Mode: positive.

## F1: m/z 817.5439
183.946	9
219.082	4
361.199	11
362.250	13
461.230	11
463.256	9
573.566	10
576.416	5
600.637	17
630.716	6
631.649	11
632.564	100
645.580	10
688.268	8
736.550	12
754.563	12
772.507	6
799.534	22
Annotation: Tentative composition C48H73N4O7+. Another ion of the same compound would help confirm this. Retention time: 2346 s.

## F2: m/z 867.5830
91.054	31	C7H7+
93.070	11	C7H9+
95.086	34	C7H11+
102.055	100	C4H8NO2+
105.070	12	C8H9+
107.085	11	C8H11+
109.101	22	C8H13+
117.070	17	C9H9+
119.085	20	C9H11+
129.070	10	C10H9+
131.086	24	C10H11+
133.101	12	C10H13+
145.101	13	C11H13+
159.117	10	C12H15+
184.073	20	C5H15NO4P+
239.236	8	C16H31O+
313.274	16	C19H37O3+
623.501	47
Annotation: Likely the lipid PS 41:6 (C47H80NO10P, [M+NH4]+). Retention time: 2542 s.

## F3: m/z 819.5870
463.327	2
575.553	100
576.573	2
601.571	4
602.559	21
634.722	9
647.557	4	C36H75N2O7+
773.727	1
774.572	3
Annotation: Likely the lipid PS 37:2 (C43H80NO10P, [M+NH4]+). This scan alone may not settle the call. Retention time: 2660 s.

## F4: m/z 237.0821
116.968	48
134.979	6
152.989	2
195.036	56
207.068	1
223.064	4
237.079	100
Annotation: Reads as calcium adduct ion (CaC8H21O3S+). Retention time: 2676 s.

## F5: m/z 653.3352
117.010	50
147.020	9	C5H8O3P+
189.031	21	C7H10O4P+
211.051	13	C10H12O3P+
241.062	20	C11H14O4P+
245.093	41	C11H18O4P+
259.013	10	C6H13O7P2+
297.125	9	C15H22O4P+
323.177	22	C18H28O3P+
353.187	60	C19H30O4P+
361.096	14	C15H23O6P2+
383.198	33	C20H32O5P+
391.107	56	C16H25O7P2+
401.209	17
417.159	22	C19H31O6P2+
447.169	100	C20H33O7P2+
597.274	15	C30H47O8P2+
653.335	67	C34H55O8P2+ (precursor)
Annotation: Tentative composition C34H55O8P2+. Retention time: 2700 s.

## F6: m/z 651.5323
143.041	7
155.095	9
159.145	8
169.044	8
171.086	10
183.059	9
185.148	12
197.120	8
199.178	8
201.125	12
211.126	8
223.115	8
267.298	11
293.264	9
341.307	100	C21H41O3+
367.296	16
595.447	9
633.530	14
Annotation: Likely formula C43H72O5 ([M+H-H2O]+, ion C43H71O4+). Likely class: Glycerolipids. This scan alone may not settle the call. Retention time: 2781 s.

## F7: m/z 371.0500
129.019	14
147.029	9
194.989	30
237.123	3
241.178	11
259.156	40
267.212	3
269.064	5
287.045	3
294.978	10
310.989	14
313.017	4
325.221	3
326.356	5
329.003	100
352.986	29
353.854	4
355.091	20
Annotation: Losses from the precursor: C3H6 to 329.003. Low-mass fragments fit 129.019 C5H5O4+. Retention time: 2790 s.

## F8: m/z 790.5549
95.085	1
104.107	2
109.076	8
125.000	4
127.087	2
146.982	1
184.073	100
185.077	3
207.053	96	C10H9NO4+•
208.056	11
549.307	2
550.310	2
605.548	1
607.469	2
649.517	4	C36H74O7P+
790.560	2	C40H82NNaO10P+ (precursor)
Annotation: Tentative composition C40H82NNaO10P+. Another ion of the same compound would help confirm this. Retention time: 3009 s.

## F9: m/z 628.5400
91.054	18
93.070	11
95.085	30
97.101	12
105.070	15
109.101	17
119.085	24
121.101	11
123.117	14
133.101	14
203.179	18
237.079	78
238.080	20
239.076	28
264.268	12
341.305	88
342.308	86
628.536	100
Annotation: Low-mass fragments fit 133.101 C10H13+, 123.117 C9H15+, 121.101 C9H13+, 119.085 C9H11+, 109.101 C8H13+, 105.070 C8H9+, 97.101 C7H13+, 95.085 C7H11+, 93.070 C7H9+, 91.054 C7H7+. Retention time: 3022 s.

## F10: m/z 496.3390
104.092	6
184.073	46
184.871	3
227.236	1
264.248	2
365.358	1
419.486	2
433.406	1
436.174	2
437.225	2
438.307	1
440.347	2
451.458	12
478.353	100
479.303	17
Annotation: Tentative composition C24H51NO7P+. Much of the strong signal is not assigned to this ion. Retention time: 3171 s.

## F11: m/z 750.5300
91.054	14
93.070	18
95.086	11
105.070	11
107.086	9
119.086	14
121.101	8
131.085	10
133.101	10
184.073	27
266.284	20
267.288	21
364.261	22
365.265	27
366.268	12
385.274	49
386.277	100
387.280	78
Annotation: Low-mass fragments fit 133.101 C10H13+, 131.085 C10H11+, 121.101 C9H13+, 119.086 C9H11+, 107.086 C8H11+, 105.070 C8H9+, 95.086 C7H11+, 93.070 C7H9+, 91.054 C7H7+. Retention time: 3194 s.

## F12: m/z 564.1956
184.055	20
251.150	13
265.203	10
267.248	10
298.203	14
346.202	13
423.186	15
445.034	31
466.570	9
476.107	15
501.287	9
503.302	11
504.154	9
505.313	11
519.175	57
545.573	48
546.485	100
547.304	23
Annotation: Losses from the precursor: CH3NO to 519.175. Retention time: 3232 s.

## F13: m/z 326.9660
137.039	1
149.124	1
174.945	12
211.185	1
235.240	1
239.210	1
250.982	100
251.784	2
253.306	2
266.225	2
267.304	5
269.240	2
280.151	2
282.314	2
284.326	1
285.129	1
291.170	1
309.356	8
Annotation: Ranked ion formulas (unconfirmed): C10H9FKN2O3S2+ (39% of fragment height). The first would be C10H9FN2O3S2 as [M+K]+. Retention time: 3236 s.

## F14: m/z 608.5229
184.074	1
311.208	32
337.259	31
337.909	1
339.248	3
552.445	1
563.531	5
573.513	100	C37H67NO3+•
574.242	5
590.607	4
591.525	99	C37H69NO4+•
592.600	2
Annotation: Tentative composition C37H70NO5+. Retention time: 3342 s.

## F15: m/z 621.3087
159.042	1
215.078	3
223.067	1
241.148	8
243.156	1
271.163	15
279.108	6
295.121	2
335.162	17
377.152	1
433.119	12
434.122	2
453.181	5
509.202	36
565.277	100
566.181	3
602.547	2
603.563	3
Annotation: The ion is C33H51O7P2+. This scan alone may not settle the call. Much of the strong signal is not assigned to this ion. Retention time: 3376 s.

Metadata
Species: Mus musculus
Instrument: LTQ Orbitrap Velos
Method: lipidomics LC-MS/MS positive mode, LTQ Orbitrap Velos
Time: 2 days
Material: lung
Project: Mouse lung lipidome response to a wild type infectious clone of H7N9 Influenza virus and mutants
Keywords: omics, lipidomics, H7N9
